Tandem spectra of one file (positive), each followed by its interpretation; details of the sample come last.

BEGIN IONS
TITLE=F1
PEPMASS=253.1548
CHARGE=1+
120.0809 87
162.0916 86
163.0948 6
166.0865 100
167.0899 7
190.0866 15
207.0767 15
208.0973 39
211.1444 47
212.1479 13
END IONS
Ion C13H21N2O3+, likely [M+NH4]+ of C13H17NO3; structure open. Retention time: 2.6 min.
Structure candidates for C13H17NO3 [M+NH4]+, most likely first: Phe-C4:0, CCCC(=O)NC(Cc1ccccc1)C(=O)O 5% | ethyl 2-acetamido-3-phenylpropanoate, CCOC(=O)C(Cc1ccccc1)NC(C)=O 5% | none of these 90%
Annotated peaks: 120.0809 C8H10N+ (loss of C5H11NO3) | 162.0916 C10H12NO+ (loss of C3H9NO2) | 166.0865 C9H12NO2+ (loss of C4H9NO) | 190.0866 C11H12NO2+ (loss of C2H9NO) | 208.0973 C11H14NO3+ (loss of C2H7N) | 211.1444 C11H19N2O2+ (loss of C2H2O)

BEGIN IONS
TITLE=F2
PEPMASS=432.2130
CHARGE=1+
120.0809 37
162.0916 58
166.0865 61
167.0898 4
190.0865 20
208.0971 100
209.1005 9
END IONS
Candidate ion formulas, none certain: C22H30N3O6+, score 0.71. Top candidate: [M+H]+ of C22H29N3O6. Under C22H30N3O6+: peaks explained: 208.0971 C11H14NO3+, 190.0865 C11H12NO2+, 166.0865 C9H12NO2+, 162.0916 C10H12NO+, 120.0809 C8H10N+. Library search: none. Retention time: 2.6 min.

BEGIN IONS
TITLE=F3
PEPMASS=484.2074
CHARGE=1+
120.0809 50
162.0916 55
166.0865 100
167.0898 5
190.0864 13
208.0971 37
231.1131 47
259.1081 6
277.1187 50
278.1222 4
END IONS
Ion C25H30N3O7+, likely [M+H]+ of C25H29N3O7; structure open. Retention time: 2.6 min.
Annotated peaks: 120.0809 C8H10N+ | 162.0916 C10H12NO+ | 166.0865 C9H12NO2+ | 190.0864 C11H12NO2+ | 208.0971 C11H14NO3+ | 231.1131 C13H15N2O2+ | 259.1081 C14H15N2O3+ | 277.1187 C14H17N2O4+

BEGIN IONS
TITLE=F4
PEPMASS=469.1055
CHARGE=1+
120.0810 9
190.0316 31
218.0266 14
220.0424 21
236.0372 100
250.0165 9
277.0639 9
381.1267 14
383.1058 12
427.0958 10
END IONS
Neutral losses: C3H2O3 to 383.1058. By mass alone: 120.0810 C8H10N+. Candidate ion formulas, none certain: C23H21N2O7S+, score 0.13. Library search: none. Retention time: 2.6 min.

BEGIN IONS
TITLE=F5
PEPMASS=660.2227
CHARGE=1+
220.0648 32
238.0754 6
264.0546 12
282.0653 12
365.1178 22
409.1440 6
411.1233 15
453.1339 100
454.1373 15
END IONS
Candidate ion formulas, none certain: C31H38N3O11S+, score 0.13. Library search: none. Retention time: 2.6 min.

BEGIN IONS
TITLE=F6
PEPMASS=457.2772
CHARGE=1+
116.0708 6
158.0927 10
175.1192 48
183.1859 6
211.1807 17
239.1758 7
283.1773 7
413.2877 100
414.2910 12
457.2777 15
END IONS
Neutral losses: CO2 to 413.2877. By mass alone: 158.0927 C6H12N3O2+, 116.0708 C5H10NO2+. Candidate ion formulas, none certain: C20H37N6O6+, score 0.26. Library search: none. Retention time: 2.6 min.

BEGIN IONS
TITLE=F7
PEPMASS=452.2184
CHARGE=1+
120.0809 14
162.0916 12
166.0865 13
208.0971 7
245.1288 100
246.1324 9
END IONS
Best ion formula, uncertain: C25H30N3O5+. Retention time: 2.6 min.
Annotated peaks: 120.0809 C8H10N+ | 162.0916 C10H12NO+ | 166.0865 C9H12NO2+ | 208.0971 C11H14NO3+ | 245.1288 C14H17N2O2+

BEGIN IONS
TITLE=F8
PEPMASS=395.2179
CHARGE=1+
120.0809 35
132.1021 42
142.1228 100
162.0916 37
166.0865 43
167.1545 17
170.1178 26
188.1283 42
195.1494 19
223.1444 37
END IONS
Best ion formula, uncertain: C20H31N2O6+. Retention time: 2.7 min.
Annotated peaks: 120.0809 C8H10N+ | 132.1021 C6H14NO2+ | 142.1228 C8H16NO+ | 162.0916 C10H12NO+ | 166.0865 C9H12NO2+ | 167.1545 C10H19N2+ | 170.1178 C9H16NO2+ | 188.1283 C9H18NO3+ | 195.1494 C11H19N2O+ | 223.1444 C12H19N2O2+ (loss of C8H12O4)

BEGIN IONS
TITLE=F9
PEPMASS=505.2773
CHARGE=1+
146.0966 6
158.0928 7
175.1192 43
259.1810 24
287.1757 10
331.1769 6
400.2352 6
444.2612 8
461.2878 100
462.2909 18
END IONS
Ion C24H37N6O6+, likely [M+H]+ of C24H36N6O6; structure open. Retention time: 2.7 min.
Annotated peaks: 146.0966 C10H12N+ | 158.0928 C6H12N3O2+ | 175.1192 C6H15N4O2+ | 259.1810 C16H23N2O+ | 287.1757 C17H23N2O2+ | 331.1769 C17H23N4O3+ (loss of C7H14N2O3) | 400.2352 C21H30N5O3+ (loss of C3H7NO3) | 444.2612 C23H34N5O4+ (loss of CH3NO2) | 461.2878 C23H37N6O4+ (loss of CO2)

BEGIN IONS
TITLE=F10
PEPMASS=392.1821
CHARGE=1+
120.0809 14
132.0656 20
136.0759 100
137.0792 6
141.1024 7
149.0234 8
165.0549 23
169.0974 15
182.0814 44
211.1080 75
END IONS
Ion C19H26N3O6+, likely [M+H]+ of C19H25N3O6; structure open. Retention time: 2.7 min.
Annotated peaks: 120.0809 C8H10N+ | 132.0656 C5H10NO3+ | 136.0759 C8H10NO+ | 141.1024 C7H13N2O+ | 149.0234 C8H5O3+ | 165.0549 C9H9O3+ | 169.0974 C8H13N2O2+ | 182.0814 C9H12NO3+ | 211.1080 C10H15N2O3+ (loss of C9H11NO3)

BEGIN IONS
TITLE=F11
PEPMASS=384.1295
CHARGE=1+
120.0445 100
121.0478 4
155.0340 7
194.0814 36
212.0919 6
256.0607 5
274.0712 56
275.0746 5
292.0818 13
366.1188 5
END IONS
Best ion formula, uncertain: C17H22NO9+. Retention time: 2.8 min.
Annotated peaks: 120.0445 C7H6NO+ | 155.0340 C7H7O4+ | 194.0814 C10H12NO3+ (loss of C7H10O6) | 212.0919 C10H14NO4+ (loss of C7H8O5) | 256.0607 C14H10NO4+ (loss of C3H12O5) | 274.0712 C14H12NO5+ (loss of C3H10O4) | 292.0818 C14H14NO6+ (loss of C3H8O3) | 366.1188 C17H20NO8+ (loss of H2O)

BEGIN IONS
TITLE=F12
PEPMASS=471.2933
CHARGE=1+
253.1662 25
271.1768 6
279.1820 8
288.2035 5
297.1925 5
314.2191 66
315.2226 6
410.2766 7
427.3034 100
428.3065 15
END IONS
Neutral losses: CO2 to 427.3034. No confident formula. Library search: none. Retention time: 2.8 min.

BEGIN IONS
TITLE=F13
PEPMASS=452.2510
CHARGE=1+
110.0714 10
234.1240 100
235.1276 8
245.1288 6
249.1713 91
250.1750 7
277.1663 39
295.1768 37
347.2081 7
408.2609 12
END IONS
Best ion formula, uncertain: C21H34N5O6+. Retention time: 2.8 min.
Annotated peaks: 110.0714 C5H8N3+ | 234.1240 C12H16N3O2+ | 245.1288 C14H17N2O2+ | 249.1713 C13H21N4O+ | 277.1663 C14H21N4O2+ (loss of C7H13NO4) | 295.1768 C14H23N4O3+ (loss of C7H11NO3) | 347.2081 C18H27N4O3+ (loss of C3H7NO3) | 408.2609 C20H34N5O4+ (loss of CO2)

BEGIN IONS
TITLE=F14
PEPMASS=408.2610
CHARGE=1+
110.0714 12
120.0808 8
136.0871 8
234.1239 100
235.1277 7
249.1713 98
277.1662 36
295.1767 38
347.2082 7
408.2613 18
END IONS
Ion C20H34N5O4+, likely [M+H]+ of C20H33N5O4; structure open. Retention time: 2.8 min.
Annotated peaks: 110.0714 C5H8N3+ | 120.0808 C8H10N+ | 136.0871 C7H10N3+ | 234.1239 C12H16N3O2+ (loss of C8H18N2O2) | 249.1713 C13H21N4O+ (loss of C7H13NO3) | 277.1662 C14H21N4O2+ (loss of C6H13NO2) | 295.1767 C14H23N4O3+ (loss of C6H11NO) | 347.2082 C18H27N4O3+ (loss of C2H7NO) | 408.2613 C20H34N5O4+ precursor

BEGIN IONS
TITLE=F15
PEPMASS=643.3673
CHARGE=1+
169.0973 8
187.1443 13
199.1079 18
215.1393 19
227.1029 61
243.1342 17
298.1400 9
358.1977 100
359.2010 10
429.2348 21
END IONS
Best ion formula, uncertain: C29H51N6O10+. This ion alone may not settle the call. Retention time: 2.9 min.
Annotated peaks: 169.0973 C8H13N2O2+ | 187.1443 C9H19N2O2+ | 199.1079 C9H15N2O3+ | 215.1393 C10H19N2O3+ | 227.1029 C10H15N2O4+ | 243.1342 C11H19N2O4+ | 298.1400 C13H20N3O5+ | 358.1977 C16H28N3O6+ | 429.2348 C19H33N4O7+

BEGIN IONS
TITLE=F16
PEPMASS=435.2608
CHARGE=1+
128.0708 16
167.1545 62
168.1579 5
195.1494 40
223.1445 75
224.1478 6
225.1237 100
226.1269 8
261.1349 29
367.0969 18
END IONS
Ion C22H35N4O5+, likely [M+H]+ of C22H34N4O5; structure open. Retention time: 3.0 min.
Annotated peaks: 128.0708 C6H10NO2+ | 167.1545 C10H19N2+ | 195.1494 C11H19N2O+ | 223.1445 C12H19N2O2+ | 225.1237 C11H17N2O3+ | 261.1349 C13H17N4O2+ (loss of C9H18O3)

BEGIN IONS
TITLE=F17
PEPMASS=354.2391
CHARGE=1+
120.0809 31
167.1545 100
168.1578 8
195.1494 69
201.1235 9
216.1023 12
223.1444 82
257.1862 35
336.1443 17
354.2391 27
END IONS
Ion C18H32N3O4+, likely [M+H]+ of C18H31N3O4; structure open. Retention time: 3.1 min.
Annotated peaks: 120.0809 C8H10N+ | 167.1545 C10H19N2+ (loss of C8H13NO4) | 195.1494 C11H19N2O+ (loss of C7H13NO3) | 201.1235 C9H17N2O3+ (loss of C9H15NO) | 223.1444 C12H19N2O2+ (loss of C6H13NO2) | 257.1862 C13H25N2O3+ (loss of C5H7NO) | 354.2391 C18H32N3O4+ precursor

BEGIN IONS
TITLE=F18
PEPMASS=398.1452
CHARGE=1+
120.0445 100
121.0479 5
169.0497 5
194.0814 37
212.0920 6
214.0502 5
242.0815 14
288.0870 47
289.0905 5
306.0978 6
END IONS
By mass alone: 169.0497 C8H9O4+. No confident formula. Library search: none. Retention time: 3.1 min.

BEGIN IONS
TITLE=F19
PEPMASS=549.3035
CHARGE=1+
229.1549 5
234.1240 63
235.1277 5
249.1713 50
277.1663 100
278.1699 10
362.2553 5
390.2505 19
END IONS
Best ion formula, uncertain: C26H41N6O7+. A better scan would help confirm this. Retention time: 3.2 min.
Annotated peaks: 229.1549 C11H21N2O3+ | 234.1240 C12H16N3O2+ | 249.1713 C13H21N4O+ | 277.1663 C14H21N4O2+

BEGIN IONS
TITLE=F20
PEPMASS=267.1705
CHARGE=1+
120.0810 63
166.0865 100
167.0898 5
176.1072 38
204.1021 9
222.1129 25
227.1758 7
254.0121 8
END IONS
Likely 2-pentanamido-3-phenylpropanoic acid, CCCCC(=O)NC(Cc1ccccc1)C(=O)O or a close isomer (C14H19NO3, [M+NH4]+). Likely class: Carboxylic acids and derivatives. Retention time: 3.2 min.
Structure candidates for C14H19NO3 [M+NH4]+, most likely first: 2-pentanamido-3-phenylpropanoic acid, CCCCC(=O)NC(Cc1ccccc1)C(=O)O 42% | isovalerylphenylalanine*, CC(C)CC(=O)NC(Cc1ccccc1)C(=O)O 7% | 2-methylbutyrylphenylalanine, CCC(C)C(=O)NC(Cc1ccccc1)C(=O)O 4% | none of these 47%
Annotated peaks: 120.0810 C8H10N+ (loss of C6H13NO3) | 166.0865 C9H12NO2+ (loss of C5H11NO) | 176.1072 C11H14NO+ (loss of C3H9NO2) | 204.1021 C12H14NO2+ (loss of C2H9NO) | 222.1129 C12H16NO3+ (loss of C2H7N)

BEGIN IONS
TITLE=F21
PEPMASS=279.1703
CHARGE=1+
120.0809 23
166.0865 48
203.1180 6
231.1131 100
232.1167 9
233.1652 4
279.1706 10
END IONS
Tentatively H-Leu-Phe-OH, CC(C)CC(N)C(=O)NC(Cc1ccccc1)C(=O)O or a related isomer (C15H22N2O3, [M+H]+). Retention time: 3.2 min.
Annotated peaks: 120.0809 C8H10N+ (loss of C7H13NO3) | 166.0865 C9H12NO2+ (loss of C6H11NO) | 203.1180 C12H15N2O+ (loss of C3H8O2) | 231.1131 C13H15N2O2+ (loss of C2H8O) | 233.1652 C14H21N2O+ (loss of CH2O2) | 279.1706 C15H23N2O3+ precursor

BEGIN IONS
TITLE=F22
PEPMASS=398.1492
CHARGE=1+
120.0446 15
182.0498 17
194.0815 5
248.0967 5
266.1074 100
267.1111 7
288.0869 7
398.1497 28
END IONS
[M+H]+ of C16H23N5O5S; best candidate, uncertain: 2-Methylthioribosyl-trans-zeatin, CSc1nc(NCC=C(C)CO)c2ncn(C3OC(CO)C(O)C3O)c2n1. Retention time: 3.2 min.
Structure candidates for C16H23N5O5S [M+H]+, most likely first: 2-Methylthioribosyl-trans-zeatin, CSc1nc(NCC=C(C)CO)c2ncn(C3OC(CO)C(O)C3O)c2n1 68% | none of these 32%
Annotated peaks: 120.0446 C7H6NO+ | 182.0498 C6H8N5S+ | 194.0815 C10H12NO3+ | 248.0967 C11H14N5S+ (loss of C5H10O5) | 266.1074 C11H16N5OS+ (loss of C5H8O4) | 398.1497 C16H24N5O5S+ precursor

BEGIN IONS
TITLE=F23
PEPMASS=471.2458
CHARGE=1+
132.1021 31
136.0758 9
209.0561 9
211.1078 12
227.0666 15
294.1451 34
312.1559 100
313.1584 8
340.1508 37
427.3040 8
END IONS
Best ion formula, uncertain: C21H35N4O8+. Retention time: 3.3 min.
Annotated peaks: 132.1021 C6H14NO2+ | 136.0758 C8H10NO+ | 209.0561 C9H9N2O4+ | 211.1078 C10H15N2O3+ | 227.0666 C9H11N2O5+ | 294.1451 C14H20N3O4+ (loss of C7H15NO4) | 312.1559 C14H22N3O5+ (loss of C7H13NO3) | 340.1508 C15H22N3O6+ (loss of C6H13NO2)

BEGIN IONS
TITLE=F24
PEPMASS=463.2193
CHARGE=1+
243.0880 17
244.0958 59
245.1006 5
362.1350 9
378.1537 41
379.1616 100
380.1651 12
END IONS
Candidate ion formulas, none certain: C22H31N4O7+, score 0.28. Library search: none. Retention time: 3.4 min.

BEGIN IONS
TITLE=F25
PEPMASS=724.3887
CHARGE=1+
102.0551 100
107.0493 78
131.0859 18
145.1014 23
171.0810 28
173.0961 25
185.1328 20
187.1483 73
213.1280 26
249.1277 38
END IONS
By mass alone: 145.1014 C11H13+, 131.0859 C10H11+, 107.0493 C7H7O+, 102.0551 C4H8NO2+. Candidate ion formulas, none certain: C37H58NO13+, score 0.12. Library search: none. Retention time: 4.4 min.

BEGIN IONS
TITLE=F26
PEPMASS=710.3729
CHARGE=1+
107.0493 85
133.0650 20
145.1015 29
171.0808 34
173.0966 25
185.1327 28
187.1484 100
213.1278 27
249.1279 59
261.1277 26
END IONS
By mass alone: 145.1015 C11H13+, 107.0493 C7H7O+. Candidate ion formulas, none certain: C40H56NO8S+, score 0.39. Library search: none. Retention time: 4.5 min.

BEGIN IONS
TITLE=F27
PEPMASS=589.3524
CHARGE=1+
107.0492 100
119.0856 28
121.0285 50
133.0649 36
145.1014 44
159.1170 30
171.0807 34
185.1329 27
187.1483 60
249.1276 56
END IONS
Ion C37H49O6+, likely [M+H]+ of C37H48O6; structure open. Retention time: 5.5 min.
Structure candidates for C37H48O6 [M+H]+, most likely first: Elansolid A, CC1=CCC(O)C(C)C(O)C=CC=CC=CC2C(C)=CC3C(C2C(c2ccc(O)cc2)OC(=O)C=C1)C(C)(C)CC3(C)O 14% | Elansolid D, CC(C=CC(=O)O)=CCC(O)C(C)C=CC=CC=CC1OC(c2ccc(O)cc2)C2C1C(C)=CC1C2C(C)(C)CC1(C)O 7% | none of these 79%
Annotated peaks: 107.0492 C7H7O+ | 119.0856 C9H11+ | 121.0285 C7H5O2+ | 133.0649 C9H9O+ | 145.1014 C11H13+ | 159.1170 C12H15+ | 171.0807 C12H11O+ | 185.1329 C14H17+ | 187.1483 C14H19+ | 249.1276 C18H17O+

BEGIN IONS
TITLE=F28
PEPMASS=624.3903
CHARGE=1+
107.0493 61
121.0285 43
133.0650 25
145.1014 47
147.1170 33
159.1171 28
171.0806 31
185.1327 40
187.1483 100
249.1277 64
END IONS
Tentatively Elansolid B1, CC(C=CC(=O)O)=CCC(O)C(C)C(O)C=CC=CC=CC1C(C)=CC2C(C1C(O)c1ccc(O)cc1)C(C)(C)CC2(C)O or a related isomer (C37H50O7, [M+NH4]+). Retention time: 5.5 min.
Structure candidates for C37H50O7 [M+NH4]+, most likely first: Elansolid B1, CC(C=CC(=O)O)=CCC(O)C(C)C(O)C=CC=CC=CC1C(C)=CC2C(C1C(O)c1ccc(O)cc1)C(C)(C)CC2(C)O 29% | none of these 71%
Annotated peaks: 107.0493 C7H7O+ | 121.0285 C7H5O2+ | 133.0650 C9H9O+ | 145.1014 C11H13+ | 147.1170 C11H15+ | 159.1171 C12H15+ | 171.0806 C12H11O+ | 185.1327 C14H17+ | 187.1483 C14H19+ | 249.1277 C18H17O+

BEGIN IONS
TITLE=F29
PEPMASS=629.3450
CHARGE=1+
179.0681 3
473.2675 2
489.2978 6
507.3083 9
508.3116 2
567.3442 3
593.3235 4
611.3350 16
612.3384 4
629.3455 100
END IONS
Tentatively Elansolid B1, CC(C=CC(=O)O)=CCC(O)C(C)C(O)C=CC=CC=CC1C(C)=CC2C(C1C(O)c1ccc(O)cc1)C(C)(C)CC2(C)O or a related isomer (C37H50O7, [M+Na]+). Retention time: 5.5 min.
Structure candidates for C37H50O7 [M+Na]+, most likely first: Elansolid B1, CC(C=CC(=O)O)=CCC(O)C(C)C(O)C=CC=CC=CC1C(C)=CC2C(C1C(O)c1ccc(O)cc1)C(C)(C)CC2(C)O 49% | none of these 51%
Annotated peaks: 179.0681 C8H12NaO3+ | 489.2978 C30H42NaO4+ (loss of C7H8O3) | 507.3083 C30H44NaO5+ (loss of C7H6O2) | 567.3442 C36H48NaO4+ (loss of CH2O3) | 611.3350 C37H48NaO6+ (loss of H2O) | 629.3455 C37H50NaO7+ precursor

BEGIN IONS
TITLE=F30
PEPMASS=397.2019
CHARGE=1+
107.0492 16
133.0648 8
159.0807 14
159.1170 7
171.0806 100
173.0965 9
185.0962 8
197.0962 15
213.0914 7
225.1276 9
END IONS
Candidate ion formulas, none certain: C24H29O5+, score 0.84. Under C24H29O5+: main product ions: 225.1276 C16H17O+, 213.0914 C14H13O2+, 197.0962 C14H13O+, 185.0962 C13H13O+, 173.0965 C12H13O+, 171.0806 C12H11O+, 159.1170 C12H15+, 159.0807 C11H11O+, 133.0648 C9H9O+, 107.0492 C7H7O+. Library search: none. Retention time: 5.5 min.

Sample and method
Source: Chitinophaga sp. YR627
Instrument: Q Exactive
Sample metadata: strain: Chitinophaga sp. YR627; extract: methanol-water (1:1); medium: R2A; method: C18 reverse phase, positive mode, Q Exactive; material: culture supernatant
Dataset: Populus trees 153 microbial isolates
